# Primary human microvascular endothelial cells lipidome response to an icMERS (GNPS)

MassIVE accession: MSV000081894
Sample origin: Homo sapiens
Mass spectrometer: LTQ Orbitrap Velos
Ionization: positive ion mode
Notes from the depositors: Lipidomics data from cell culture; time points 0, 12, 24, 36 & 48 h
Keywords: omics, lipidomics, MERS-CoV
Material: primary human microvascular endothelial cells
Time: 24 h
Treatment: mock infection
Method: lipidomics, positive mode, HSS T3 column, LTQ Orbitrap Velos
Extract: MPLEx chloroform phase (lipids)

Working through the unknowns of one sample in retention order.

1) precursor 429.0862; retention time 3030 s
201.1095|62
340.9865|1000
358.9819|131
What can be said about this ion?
Reads as siloxane background ion. A better scan would help confirm this. Estimated probability 0.93.

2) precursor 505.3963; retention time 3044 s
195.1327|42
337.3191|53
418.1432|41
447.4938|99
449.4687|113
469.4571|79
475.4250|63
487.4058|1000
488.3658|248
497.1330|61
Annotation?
Best ion formula, uncertain: C30H53N2O4+.

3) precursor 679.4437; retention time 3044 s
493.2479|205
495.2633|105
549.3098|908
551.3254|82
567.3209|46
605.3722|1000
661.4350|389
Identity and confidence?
Mass differences fit H2O to 661.4350. Tentative formulas, best first: C42H64O5P+ (score 0.51, explains 100%); C32H63N4O11+ (score 0.23, explains 100%). The first would be C42H63O5P as [M+H]+. Assuming C42H64O5P+: peaks explained: 661.4350 C42H62O4P+, 605.3722 C38H54O4P+, 567.3209 C34H48O5P+, 551.3254 C34H48O4P+, 549.3098 C34H46O4P+, 495.2633 C30H40O4P+, 493.2479 C30H38O4P+.

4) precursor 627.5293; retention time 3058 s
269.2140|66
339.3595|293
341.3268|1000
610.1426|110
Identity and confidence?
Best ion formula, uncertain: C41H71O4+. A better scan would help confirm this. Much of the strong signal is not assigned to this ion.

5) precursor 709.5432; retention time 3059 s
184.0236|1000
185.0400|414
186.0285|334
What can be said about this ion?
Tentative formulas, best first: C37H78N2O8P+ (score 0.54, explains 84%). The first would be C37H77N2O8P as [M+H]+.

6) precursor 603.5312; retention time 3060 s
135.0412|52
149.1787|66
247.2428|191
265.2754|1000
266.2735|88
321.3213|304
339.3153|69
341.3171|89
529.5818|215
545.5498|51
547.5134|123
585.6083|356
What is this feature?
Best ion formula, uncertain: C39H71O4+.

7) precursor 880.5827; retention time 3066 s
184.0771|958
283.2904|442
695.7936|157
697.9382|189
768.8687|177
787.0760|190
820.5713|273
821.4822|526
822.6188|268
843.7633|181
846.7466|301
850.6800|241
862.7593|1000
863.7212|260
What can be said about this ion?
Best ion formula, uncertain: C45H87NO13P+. A better scan would help confirm this. Much of the strong signal is not assigned to this ion.

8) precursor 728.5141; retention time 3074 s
146.9810|1000 "C2H5NaO4P+"
184.0724|211
523.4689|536 "C33H63O4+"
545.4507|963 "C33H62NaO4+"
668.4860|44
669.4407|795 "C35H67NaO8P+ (C3H9N lost)"
728.5154|554 "precursor"
Identity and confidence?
Likely formula C38H76NO8P ([M+Na]+, ion C38H76NNaO8P+). Class: Glycerophospholipids. Estimated probability 0.90.
